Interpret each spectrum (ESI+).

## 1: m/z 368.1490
60.9683, int 4 | 81.0335, int 6 C5H5O+ | 86.0965, int 4 C5H12N+ | 91.8888, int 10 | 112.1124, int 8 C7H14N+ |
145.0291, int 6 C9H5O2+ | 177.0548, int 23 C10H9O3+ | 324.3707, int 5 | 325.1873, int 10 | 368.1490, int 100 C21H22NO5+ (precursor)
Interpretation: Tentative composition C21H22NO5+. (p = 0.51). Retention 2.6 min.

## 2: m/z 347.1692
72.0810, int 7 C4H10N+ | 81.0336, int 5 C5H5O+ | 84.0808, int 4 C5H10N+ | 86.0965, int 4 C5H12N+ | 91.8881, int 4 |
102.0551, int 5 C4H8NO2+ | 117.0700, int 3 C9H9+ | 124.0761, int 2 C7H10NO+ | 135.8191, int 2 | 160.1119, int 3 C11H14N+ |
163.0874, int 3 C9H11N2O+ | 169.0860, int 3 C9H13O3+ | 206.1178, int 21 C12H16NO2+ | 275.0905, int 4 | 303.1701, int 9 |
327.8253, int 3 | 330.1327, int 3 | 347.1691, int 100 C15H24N4NaO4+ (precursor)
Interpretation: Likely formula C15H24N4O4 ([M+Na]+, ion C15H24N4NaO4+). Another ion of the same compound would help confirm this. (p = 0.77). Retention 2.6 min.

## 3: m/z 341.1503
83.0493, int 8 C5H7O+ | 86.0965, int 10 C5H12N+ | 96.0444, int 100 C5H6NO+ | 116.0708, int 8 C5H10NO2+ | 120.0809, int 49 C8H10N+ |
128.1072, int 5 C7H14NO+ | 137.0600, int 39 C8H9O2+ | 146.0603, int 54 C9H8NO+ | 166.0864, int 16 C9H12NO2+ | 180.0655, int 12 C9H10NO3+ |
188.0709, int 60 C11H10NO2+ | 189.0744, int 6 | 198.0767, int 18 C9H12NO4+ | 198.1129, int 7 C10H16NO3+ | 205.0971, int 18 C11H13N2O2+ |
265.0862, int 8 C17H13O3+ (loss of C2H8N2O) | 324.1218, int 6 | 341.1490, int 44 C19H21N2O4+ (precursor)
Interpretation: [M+H]+ of C19H20N2O4; probably O=C(O)C(Cc1c[nH]c2ccccc12)NCCc1ccc(O)c(O)c1 or a near isomer. (p = 0.81). Retention 2.6 min.
Candidates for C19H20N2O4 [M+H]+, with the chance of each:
- 13% O=C(O)C(Cc1c[nH]c2ccccc12)NCCc1ccc(O)c(O)c1
- 87% not listed

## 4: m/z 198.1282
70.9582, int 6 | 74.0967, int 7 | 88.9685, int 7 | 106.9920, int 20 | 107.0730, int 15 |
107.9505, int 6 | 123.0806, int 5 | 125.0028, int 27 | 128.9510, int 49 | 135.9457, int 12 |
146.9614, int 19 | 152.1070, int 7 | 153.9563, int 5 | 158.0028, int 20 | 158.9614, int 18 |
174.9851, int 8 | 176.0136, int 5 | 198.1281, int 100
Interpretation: Fragments with one fitting formula: 74.0967 C4H12N+. Retention 2.5 min.

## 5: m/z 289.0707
90.9766, int 4 | 98.0965, int 4 | 179.0341, int 100 C9H7O4+ | 180.0374, int 10 | 197.0603, int 3 |
271.0600, int 21 C15H11O5+ (loss of H2O) | 272.0632, int 5 | 289.0706, int 12 C15H13O6+ (precursor)
Interpretation: Likely formula C15H12O6 ([M+H]+, ion C15H13O6+). (p = 0.86). Retention 2.3 min.

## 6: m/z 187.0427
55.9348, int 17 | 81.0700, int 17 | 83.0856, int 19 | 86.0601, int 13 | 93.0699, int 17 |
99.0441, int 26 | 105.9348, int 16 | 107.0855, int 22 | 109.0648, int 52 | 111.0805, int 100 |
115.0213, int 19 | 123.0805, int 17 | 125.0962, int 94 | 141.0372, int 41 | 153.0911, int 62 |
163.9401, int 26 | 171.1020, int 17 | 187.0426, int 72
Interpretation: Neutral losses: CH2O2 to 141.0372, SO3 to 107.0855. Fragments with one fitting formula: 123.0805 C8H11O+, 111.0805 C7H11O+, 109.0648 C7H9O+, 107.0855 C8H11+, 99.0441 C5H7O2+, 93.0699 C7H9+, 83.0856 C6H11+, 81.0700 C6H9+. Retention 2.4 min.

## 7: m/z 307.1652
70.0654, int 39 C4H8N+ | 80.0497, int 16 C5H6N+ | 84.0809, int 32 C5H10N+ | 96.0444, int 43 C5H6NO+ | 97.0649, int 11 C6H9O+ |
101.0234, int 17 C4H5O3+ | 102.0912, int 10 C5H12NO+ | 114.0550, int 19 C5H8NO2+ | 116.0707, int 54 C5H10NO2+ | 130.0865, int 51 C6H12NO2+ |
161.0595, int 11 C10H9O2+ | 201.0553, int 13 | 209.1289, int 14 C11H17N2O2+ (loss of C5H6O2) | 219.0652, int 17 C12H11O4+ (loss of C4H12N2) | 229.0493, int 23 |
247.0601, int 72 | 248.0624, int 11 | 307.1651, int 100 C16H23N2O4+ (precursor)
Interpretation: The ion is C16H23N2O4+. This scan alone may not settle the call. (p = 0.96). Retention 2.3 min.

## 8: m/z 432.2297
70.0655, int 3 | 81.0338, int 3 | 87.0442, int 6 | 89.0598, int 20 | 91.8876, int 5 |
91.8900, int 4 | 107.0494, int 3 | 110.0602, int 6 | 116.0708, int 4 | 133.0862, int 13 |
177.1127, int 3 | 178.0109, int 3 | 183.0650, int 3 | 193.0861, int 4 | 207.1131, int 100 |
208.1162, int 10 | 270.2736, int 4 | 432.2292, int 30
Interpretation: Fragments with one fitting formula: 133.0862 C6H13O3+, 110.0602 C6H8NO+, 89.0598 C4H9O2+, 87.0442 C4H7O2+. Retention 2.6 min.

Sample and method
Organism or sample type: Homo sapiens
Instrument: Q Exactive
Preparation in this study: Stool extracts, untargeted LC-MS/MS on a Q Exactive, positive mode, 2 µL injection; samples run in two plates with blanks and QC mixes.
Clinical group: schizophrenia
Method: positive mode, Q Exactive
Material: stool
Data set: Schizophrenia and aging study
Accession: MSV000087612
